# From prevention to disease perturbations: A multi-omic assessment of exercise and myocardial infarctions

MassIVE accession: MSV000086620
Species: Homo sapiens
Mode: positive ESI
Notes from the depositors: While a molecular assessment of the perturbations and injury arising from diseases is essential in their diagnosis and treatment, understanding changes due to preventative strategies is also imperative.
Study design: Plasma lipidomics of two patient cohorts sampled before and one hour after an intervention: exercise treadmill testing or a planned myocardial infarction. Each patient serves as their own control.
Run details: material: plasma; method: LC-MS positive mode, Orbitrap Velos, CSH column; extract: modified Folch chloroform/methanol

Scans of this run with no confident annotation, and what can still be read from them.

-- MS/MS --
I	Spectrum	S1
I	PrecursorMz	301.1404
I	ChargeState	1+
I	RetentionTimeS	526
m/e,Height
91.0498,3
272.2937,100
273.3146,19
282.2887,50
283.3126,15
Ion formula C16H22NaO4+; adduct and structure open. Another ion of the same compound would help confirm this. Much of the strong signal is not assigned to this ion.

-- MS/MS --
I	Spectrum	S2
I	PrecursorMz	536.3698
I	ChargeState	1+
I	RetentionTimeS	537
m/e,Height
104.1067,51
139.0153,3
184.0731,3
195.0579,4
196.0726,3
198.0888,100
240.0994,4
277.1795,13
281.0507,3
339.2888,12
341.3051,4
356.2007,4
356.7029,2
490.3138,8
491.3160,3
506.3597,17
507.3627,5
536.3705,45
Probably LPC 19:1 or its isomer PC O-19:1, C27H54NO7P, as [M+H]+.
Peak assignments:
- m/z 104.1067 C5H14NO+
- m/z 198.0888 C6H17NO4P+
- m/z 277.1795 C17H25O3+
- m/z 339.2888 C21H39O3+
- m/z 341.3051 C21H41O3+
- m/z 506.3597 C26H53NO6P+
- m/z 536.3705 precursor

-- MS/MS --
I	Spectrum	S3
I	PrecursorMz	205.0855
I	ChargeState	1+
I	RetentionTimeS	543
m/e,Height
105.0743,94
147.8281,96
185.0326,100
Ion formula probably C12H13O3+. A better scan would help confirm this.

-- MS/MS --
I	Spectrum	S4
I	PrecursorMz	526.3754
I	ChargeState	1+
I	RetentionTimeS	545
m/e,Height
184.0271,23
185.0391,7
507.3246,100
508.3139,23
Ion formula probably C26H55NO7P+. What was isolated is the M+2 isotope of that ion.

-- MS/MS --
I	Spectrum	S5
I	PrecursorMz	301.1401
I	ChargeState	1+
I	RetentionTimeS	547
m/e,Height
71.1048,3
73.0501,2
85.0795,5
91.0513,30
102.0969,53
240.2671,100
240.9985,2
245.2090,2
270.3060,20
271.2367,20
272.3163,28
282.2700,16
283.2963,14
Ion formula probably C16H22NaO4+. A better scan would help confirm this. Much of the strong signal is not assigned to this ion.

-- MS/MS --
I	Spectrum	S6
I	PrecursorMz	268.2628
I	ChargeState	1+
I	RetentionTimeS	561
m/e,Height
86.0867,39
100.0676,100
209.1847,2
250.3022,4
Ion formula probably C17H34NO+. A better scan would help confirm this.

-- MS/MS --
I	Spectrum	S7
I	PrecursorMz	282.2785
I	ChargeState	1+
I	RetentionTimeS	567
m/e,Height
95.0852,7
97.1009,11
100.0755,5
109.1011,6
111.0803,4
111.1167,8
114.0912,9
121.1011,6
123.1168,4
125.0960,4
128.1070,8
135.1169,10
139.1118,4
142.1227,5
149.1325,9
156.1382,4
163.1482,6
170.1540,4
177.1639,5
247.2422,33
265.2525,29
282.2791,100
Tentatively the lipid FA 18:1 amide (C18H35NO, [M+H]+).
Peak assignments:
- m/z 95.0852 C7H11+
- m/z 97.1009 C7H13+
- m/z 100.0755 C5H10NO+
- m/z 109.1011 C8H13+
- m/z 111.0803 C7H11O+
- m/z 111.1167 C8H15+
- m/z 114.0912 C6H12NO+
- m/z 121.1011 C9H13+
- m/z 123.1168 C9H15+
- m/z 125.0960 C8H13O+
- m/z 128.1070 C7H14NO+
- m/z 135.1169 C10H15+
- m/z 139.1118 C9H15O+
- m/z 142.1227 C8H16NO+
- m/z 149.1325 C11H17+
- m/z 156.1382 C9H18NO+
- m/z 170.1540 C10H20NO+
- m/z 247.2422 C18H31+
- m/z 265.2525 C18H33O+
- m/z 282.2791 precursor

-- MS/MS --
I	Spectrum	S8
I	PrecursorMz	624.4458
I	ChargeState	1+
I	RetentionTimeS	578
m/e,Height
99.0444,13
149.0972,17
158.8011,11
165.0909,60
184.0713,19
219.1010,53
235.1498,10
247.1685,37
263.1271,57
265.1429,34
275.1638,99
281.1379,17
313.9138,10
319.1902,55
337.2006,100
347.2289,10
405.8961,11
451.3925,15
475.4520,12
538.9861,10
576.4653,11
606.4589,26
Ion formula probably C35H62NO8+. A better scan would help confirm this.
Peak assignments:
- m/z 99.0444 C5H7O2+
- m/z 165.0909 C10H13O2+
- m/z 219.1010 C13H15O3+
- m/z 247.1685 C16H23O2+
- m/z 263.1271 C15H19O4+
- m/z 265.1429 C15H21O4+
- m/z 275.1638 C17H23O3+
- m/z 281.1379 C15H21O5+
- m/z 319.1902 C19H27O4+
- m/z 337.2006 C19H29O5+
- m/z 451.3925 C32H51O+
- m/z 475.4520 C32H59O2+

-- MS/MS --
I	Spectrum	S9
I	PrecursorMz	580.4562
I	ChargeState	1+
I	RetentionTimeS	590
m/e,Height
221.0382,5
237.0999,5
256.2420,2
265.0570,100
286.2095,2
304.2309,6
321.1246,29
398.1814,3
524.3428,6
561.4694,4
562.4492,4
Ion formula probably C34H62NO6+. A better scan would help confirm this.

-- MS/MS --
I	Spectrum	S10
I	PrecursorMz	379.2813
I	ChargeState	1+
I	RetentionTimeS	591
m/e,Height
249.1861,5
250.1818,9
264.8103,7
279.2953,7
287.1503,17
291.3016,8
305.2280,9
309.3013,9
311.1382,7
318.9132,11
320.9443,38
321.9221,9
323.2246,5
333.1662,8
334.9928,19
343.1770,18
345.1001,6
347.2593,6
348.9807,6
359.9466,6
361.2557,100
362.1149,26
Ion formula C21H40NaO4+; adduct and structure open. Another ion of the same compound would help confirm this.

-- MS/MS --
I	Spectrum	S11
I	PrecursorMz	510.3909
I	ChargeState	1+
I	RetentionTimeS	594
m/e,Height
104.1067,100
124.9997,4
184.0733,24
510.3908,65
Probably LPC O-18:0, C26H56NO6P, as [M+H]+.
Peak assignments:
- m/z 104.1067 C5H14NO+
- m/z 184.0733 C5H15NO4P+
- m/z 510.3908 precursor

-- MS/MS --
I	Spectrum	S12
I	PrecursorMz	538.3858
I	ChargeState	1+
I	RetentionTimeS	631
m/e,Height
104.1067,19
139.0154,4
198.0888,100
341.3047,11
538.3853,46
C27H57NO7P+; most likely C27H56NO7P as [M+H]+. No structure assigned.
Ranked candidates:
- CCCCCCCCCCCCCCCCOCC(COP(=O)([O-])OCCC[N+](C)(C)C)OC(C)=O as [M+H]+ 7%
- CCCCCCCCCCCCCCCCOCC(COP(=O)(OC)OCC[N+](C)(C)C)OC(C)=O as [M]+ 4%
- CCCCCCCCCCCCCCCCCC(=O)OCC(O)COP(=O)([O-])OCCC[N+](C)(C)C as [M+H]+ 4%
- not listed 85%
Peak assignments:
- m/z 104.1067 C5H14NO+
- m/z 198.0888 C6H17NO4P+
- m/z 341.3047 C21H41O3+
- m/z 538.3853 precursor

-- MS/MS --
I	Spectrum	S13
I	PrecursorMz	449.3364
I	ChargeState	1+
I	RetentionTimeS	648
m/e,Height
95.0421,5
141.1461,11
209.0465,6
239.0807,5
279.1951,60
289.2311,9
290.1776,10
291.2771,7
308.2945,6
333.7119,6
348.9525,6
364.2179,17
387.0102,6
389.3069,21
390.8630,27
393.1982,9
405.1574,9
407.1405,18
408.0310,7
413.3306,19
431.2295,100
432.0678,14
Ion formula probably C26H45N2O4+. A better scan would help confirm this. Much of the strong signal is not assigned to this ion.

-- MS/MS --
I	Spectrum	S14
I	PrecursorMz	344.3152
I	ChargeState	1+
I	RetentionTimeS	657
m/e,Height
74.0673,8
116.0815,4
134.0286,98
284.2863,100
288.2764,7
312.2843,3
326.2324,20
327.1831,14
Ion formula probably C20H42NO3+.

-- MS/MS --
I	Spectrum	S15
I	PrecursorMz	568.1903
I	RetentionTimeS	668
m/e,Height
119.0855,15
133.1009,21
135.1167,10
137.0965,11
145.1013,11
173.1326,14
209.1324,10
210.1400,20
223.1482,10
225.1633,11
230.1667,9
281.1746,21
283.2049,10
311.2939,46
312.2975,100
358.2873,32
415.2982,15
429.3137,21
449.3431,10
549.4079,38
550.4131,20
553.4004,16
Reads as siloxane background ion. A better scan would help confirm this.

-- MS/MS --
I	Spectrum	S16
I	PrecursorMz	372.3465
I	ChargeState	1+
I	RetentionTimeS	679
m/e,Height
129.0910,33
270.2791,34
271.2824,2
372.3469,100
Ion formula C22H46NO3+; adduct and structure open. A better scan would help confirm this.
Peak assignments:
- m/z 129.0910 C7H13O2+
- m/z 270.2791 C17H36NO+
- m/z 372.3469 precursor

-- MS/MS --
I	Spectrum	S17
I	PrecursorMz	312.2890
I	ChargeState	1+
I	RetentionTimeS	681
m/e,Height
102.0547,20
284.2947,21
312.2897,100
Ion formula probably C19H38NO2+. A better scan would help confirm this.
Peak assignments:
- m/z 102.0547 C4H8NO2+
- m/z 284.2947 C18H38NO+
- m/z 312.2897 precursor

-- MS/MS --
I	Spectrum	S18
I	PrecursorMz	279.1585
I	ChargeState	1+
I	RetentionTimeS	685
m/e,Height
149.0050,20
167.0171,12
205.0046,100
Ion formula C16H23O4+; adduct and structure open. A better scan would help confirm this. Much of the strong signal is not assigned to this ion.

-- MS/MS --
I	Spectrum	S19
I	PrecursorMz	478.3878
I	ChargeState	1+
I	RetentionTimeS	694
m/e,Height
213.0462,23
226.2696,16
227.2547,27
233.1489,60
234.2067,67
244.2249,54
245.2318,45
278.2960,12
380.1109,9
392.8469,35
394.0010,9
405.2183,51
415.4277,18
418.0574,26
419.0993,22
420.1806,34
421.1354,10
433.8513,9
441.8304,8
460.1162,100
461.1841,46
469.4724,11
Ion formula probably C29H52NO4+. Much of the strong signal is not assigned to this ion.

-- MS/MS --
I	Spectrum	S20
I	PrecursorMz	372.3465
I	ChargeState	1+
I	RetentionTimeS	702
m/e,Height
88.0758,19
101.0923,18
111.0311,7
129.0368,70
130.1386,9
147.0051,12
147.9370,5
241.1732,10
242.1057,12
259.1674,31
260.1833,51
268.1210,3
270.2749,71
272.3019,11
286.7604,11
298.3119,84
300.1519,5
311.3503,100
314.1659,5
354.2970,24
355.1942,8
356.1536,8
Ion formula probably C22H46NO3+. Much of the strong signal is not assigned to this ion.

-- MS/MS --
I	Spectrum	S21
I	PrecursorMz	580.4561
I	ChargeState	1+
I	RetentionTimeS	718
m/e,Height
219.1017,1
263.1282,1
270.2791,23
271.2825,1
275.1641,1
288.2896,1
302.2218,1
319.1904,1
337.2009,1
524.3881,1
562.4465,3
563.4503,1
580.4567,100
Ion formula probably C34H62NO6+. A better scan would help confirm this.
Peak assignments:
- m/z 270.2791 C17H36NO+
- m/z 337.2009 C19H29O5+
- m/z 562.4465 C34H60NO5+
- m/z 580.4567 precursor

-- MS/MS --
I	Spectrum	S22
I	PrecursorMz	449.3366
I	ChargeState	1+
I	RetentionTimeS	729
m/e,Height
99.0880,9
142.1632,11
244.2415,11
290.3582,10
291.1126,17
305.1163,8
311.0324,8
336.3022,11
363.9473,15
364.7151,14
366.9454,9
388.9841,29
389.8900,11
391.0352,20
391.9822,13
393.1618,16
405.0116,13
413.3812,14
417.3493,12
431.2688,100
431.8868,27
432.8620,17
Ion formula probably C26H45N2O4+. A better scan would help confirm this. Much of the strong signal is not assigned to this ion.
